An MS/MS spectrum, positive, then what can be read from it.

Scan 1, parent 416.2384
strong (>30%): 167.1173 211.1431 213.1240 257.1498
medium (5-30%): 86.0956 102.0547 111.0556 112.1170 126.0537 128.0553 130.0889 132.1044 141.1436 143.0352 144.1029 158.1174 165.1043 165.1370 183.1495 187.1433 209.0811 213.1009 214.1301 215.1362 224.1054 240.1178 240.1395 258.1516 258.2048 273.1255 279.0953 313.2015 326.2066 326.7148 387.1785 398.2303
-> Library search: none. Ranked ion formulas (unconfirmed): C19H34N3O7+ 0.39. Small ions: 111.0556 C5H7N2O+, 102.0547 C4H8NO2+, 86.0956 C5H12N+. RT 4.0 min.

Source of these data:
Acquired on: impact
Run details: setting: static 24-well plate, 37 C; run type: medium control; medium: Cordwell artificial sputum medium; time: 72 h
Data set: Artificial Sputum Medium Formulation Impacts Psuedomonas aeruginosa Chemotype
